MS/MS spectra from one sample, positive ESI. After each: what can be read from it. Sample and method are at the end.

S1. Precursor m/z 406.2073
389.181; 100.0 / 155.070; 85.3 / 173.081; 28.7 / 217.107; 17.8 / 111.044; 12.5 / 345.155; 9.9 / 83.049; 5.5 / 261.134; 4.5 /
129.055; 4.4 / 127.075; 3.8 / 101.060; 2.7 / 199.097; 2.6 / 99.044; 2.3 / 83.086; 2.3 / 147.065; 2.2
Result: Tentatively 1,4,7,14,17-pentaoxacyclotricosane-8,13,18,23-tetrone, O=C1CCCCC(=O)OCCOC(=O)CCCCC(=O)OCCOCCO1 (C18H28O9, [M+NH4]+). RT = 7.6 min.
Structure candidates for C18H28O9 [M+NH4]+, most likely first: 0.64 1,4,7,14,17-pentaoxacyclotricosane-8,13,18,23-tetrone, O=C1CCCCC(=O)OCCOC(=O)CCCCC(=O)OCCOCCO1; 0.36 other
Peak assignments: 389.181 = C18H29O9+ loss of NH3; 345.155 = C16H25O8+ loss of C2H7NO; 261.134 = C12H21O6+ loss of C6H11NO3; 217.107 = C10H17O5+ loss of C8H15NO4; 173.081 = C8H13O4+; 155.070 = C8H11O3+; 129.055 = C6H9O3+; 111.044 = C6H7O2+; 83.049 = C5H7O+

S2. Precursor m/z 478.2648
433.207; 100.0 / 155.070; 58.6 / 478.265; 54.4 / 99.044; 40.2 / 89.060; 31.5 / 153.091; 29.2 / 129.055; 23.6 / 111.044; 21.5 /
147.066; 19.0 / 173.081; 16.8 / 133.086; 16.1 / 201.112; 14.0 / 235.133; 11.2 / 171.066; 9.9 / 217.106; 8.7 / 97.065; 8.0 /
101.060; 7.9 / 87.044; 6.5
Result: C22H40NO10+; most likely C22H36O10 as [M+NH4]+. No structure assigned. This scan alone may not settle the call. RT = 7.6 min.
Peak assignments: 478.265 = precursor; 433.207 = C20H33O10+ loss of C2H7N; 235.133 = C14H19O3+; 217.106 = C10H17O5+; 201.112 = C10H17O4+; 173.081 = C8H13O4+; 171.066 = C8H11O4+; 155.070 = C8H11O3+; 153.091 = C9H13O2+; 147.066 = C6H11O4+; 129.055 = C6H9O3+; 111.044 = C6H7O2+; 101.060 = C5H9O2+; 99.044 = C5H7O2+; 97.065 = C6H9O+; 89.060 = C4H9O2+; 87.044 = C4H7O2+

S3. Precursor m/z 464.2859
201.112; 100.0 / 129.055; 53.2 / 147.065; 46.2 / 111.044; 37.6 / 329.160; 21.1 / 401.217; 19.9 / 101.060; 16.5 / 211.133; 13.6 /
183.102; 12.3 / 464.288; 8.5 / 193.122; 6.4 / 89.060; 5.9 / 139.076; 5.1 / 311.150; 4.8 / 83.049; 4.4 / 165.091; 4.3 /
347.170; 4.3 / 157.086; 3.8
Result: C22H42NO9+; most likely C22H38O9 as [M+NH4]+. No structure assigned. RT = 7.7 min.
Peak assignments: 464.288 = precursor; 401.217 = C20H33O8+ loss of C2H9NO; 347.170 = C16H27O8+ loss of C6H15NO; 211.133 = C12H19O3+; 201.112 = C10H17O4+; 193.122 = C12H17O2+; 183.102 = C10H15O3+; 165.091 = C10H13O2+; 147.065 = C6H11O4+; 139.076 = C8H11O2+; 129.055 = C6H9O3+; 111.044 = C6H7O2+; 101.060 = C5H9O2+; 89.060 = C4H9O2+; 83.049 = C5H7O+

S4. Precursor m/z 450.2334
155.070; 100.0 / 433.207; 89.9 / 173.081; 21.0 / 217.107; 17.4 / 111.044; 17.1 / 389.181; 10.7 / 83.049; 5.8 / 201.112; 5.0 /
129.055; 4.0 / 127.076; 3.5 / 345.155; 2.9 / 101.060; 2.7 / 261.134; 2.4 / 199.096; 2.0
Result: [M+NH4]+ of C20H32O10, probably 1,4,7,14,17,20-hexaoxacyclohexacosane-8,13,21,26-tetrone, O=C1CCCCC(=O)OCCOCCOC(=O)CCCCC(=O)OCCOCCO1. RT = 7.6 min.
Structure candidates for C20H32O10 [M+NH4]+, most likely first: 0.73 1,4,7,14,17,20-hexaoxacyclohexacosane-8,13,21,26-tetrone, O=C1CCCCC(=O)OCCOCCOC(=O)CCCCC(=O)OCCOCCO1; 0.27 other
Peak assignments: 433.207 = C20H33O10+ loss of NH3; 389.181 = C18H29O9+ loss of C2H7NO; 217.107 = C10H17O5+; 201.112 = C10H17O4+; 173.081 = C8H13O4+; 155.070 = C8H11O3+; 129.055 = C6H9O3+; 111.044 = C6H7O2+; 83.049 = C5H7O+

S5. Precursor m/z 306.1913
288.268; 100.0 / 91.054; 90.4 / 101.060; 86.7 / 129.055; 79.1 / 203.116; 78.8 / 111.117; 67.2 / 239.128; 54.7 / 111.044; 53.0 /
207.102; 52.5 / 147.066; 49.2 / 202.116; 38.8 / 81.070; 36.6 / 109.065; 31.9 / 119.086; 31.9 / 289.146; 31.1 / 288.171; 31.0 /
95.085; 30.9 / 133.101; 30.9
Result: Ion formula probably C14H28NO6+. Another ion of the same compound would help confirm this. RT = 7.6 min.
Peak assignments: 239.128 = C13H19O4+ loss of CH9NO2; 207.102 = C12H15O3+ loss of C2H13NO3; 147.066 = C6H11O4+ loss of C8H17NO2; 129.055 = C6H9O3+ loss of C8H19NO3; 119.086 = C9H11+ loss of C5H17NO6; 111.117 = C8H15+ loss of C6H13NO6; 111.044 = C6H7O2+ loss of C8H21NO4; 109.065 = C7H9O+ loss of C7H19NO5; 101.060 = C5H9O2+; 95.085 = C7H11+; 91.054 = C7H7+; 81.070 = C6H9+

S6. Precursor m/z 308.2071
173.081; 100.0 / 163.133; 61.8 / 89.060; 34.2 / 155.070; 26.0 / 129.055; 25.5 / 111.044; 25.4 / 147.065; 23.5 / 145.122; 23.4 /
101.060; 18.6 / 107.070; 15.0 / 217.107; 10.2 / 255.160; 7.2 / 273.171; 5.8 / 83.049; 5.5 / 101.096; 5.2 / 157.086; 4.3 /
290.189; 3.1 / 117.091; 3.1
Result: Ion formula C14H30NO6+; adduct and structure open. RT = 7.7 min.
Peak assignments: 273.171 = C14H25O5+ loss of H2O + NH3; 255.160 = C14H23O4+ loss of 2 H2O + NH3; 163.133 = C8H19O3+ loss of C6H11NO3; 157.086 = C8H13O3+ loss of C6H17NO3; 155.070 = C8H11O3+ loss of C6H19NO3; 147.065 = C6H11O4+ loss of C8H19NO2; 145.122 = C8H17O2+ loss of C6H13NO4; 129.055 = C6H9O3+ loss of C8H21NO3; 111.044 = C6H7O2+ loss of C8H23NO4; 107.070 = C4H11O3+; 101.096 = C6H13O+; 101.060 = C5H9O2+; 89.060 = C4H9O2+; 83.049 = C5H7O+

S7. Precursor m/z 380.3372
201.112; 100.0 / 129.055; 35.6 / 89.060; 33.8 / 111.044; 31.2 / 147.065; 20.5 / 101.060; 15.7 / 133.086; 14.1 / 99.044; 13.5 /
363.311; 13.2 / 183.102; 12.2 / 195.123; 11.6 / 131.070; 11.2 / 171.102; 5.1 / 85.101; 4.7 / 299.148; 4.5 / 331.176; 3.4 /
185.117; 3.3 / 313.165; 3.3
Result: Ion formula probably C20H46NO5+. RT = 7.7 min.
Peak assignments: 363.311 = C20H43O5+ loss of NH3; 195.123 = C8H19O5+ loss of C12H27N; 171.102 = C9H15O3+; 147.065 = C6H11O4+; 131.070 = C6H11O3+; 129.055 = C6H9O3+; 111.044 = C6H7O2+; 101.060 = C5H9O2+; 99.044 = C5H7O2+; 85.101 = C6H13+

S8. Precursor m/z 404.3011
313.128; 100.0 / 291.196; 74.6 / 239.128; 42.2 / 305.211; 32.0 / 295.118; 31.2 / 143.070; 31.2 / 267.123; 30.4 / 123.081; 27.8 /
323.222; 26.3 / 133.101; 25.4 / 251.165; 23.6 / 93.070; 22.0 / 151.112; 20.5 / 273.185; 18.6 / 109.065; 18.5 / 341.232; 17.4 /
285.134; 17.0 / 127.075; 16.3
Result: Ion formula probably C21H42NO6+. Another ion of the same compound would help confirm this. RT = 7.7 min.
Peak assignments: 341.232 = C19H33O5+ loss of C2H9NO; 323.222 = C19H31O4+ loss of C2H11NO2; 305.211 = C19H29O3+ loss of C2H13NO3; 291.196 = C18H27O3+ loss of C3H15NO3; 273.185 = C18H25O2+ loss of C3H17NO4; 151.112 = C10H15O+; 143.070 = C7H11O3+; 127.075 = C7H11O2+; 123.081 = C8H11O+; 109.065 = C7H9O+; 93.070 = C7H9+

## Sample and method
Source given for the study: environmental samples
Acquired on: Q Exactive
Preparation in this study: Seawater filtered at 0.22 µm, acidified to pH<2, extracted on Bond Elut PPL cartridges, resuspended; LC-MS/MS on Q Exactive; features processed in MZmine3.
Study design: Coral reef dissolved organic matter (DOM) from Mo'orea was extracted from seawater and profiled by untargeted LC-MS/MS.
Setting: coral reef, Mo'orea
Material: seawater DOM (PPL extract)
Method: Q Exactive LC-MS/MS, PPL extract
Dataset: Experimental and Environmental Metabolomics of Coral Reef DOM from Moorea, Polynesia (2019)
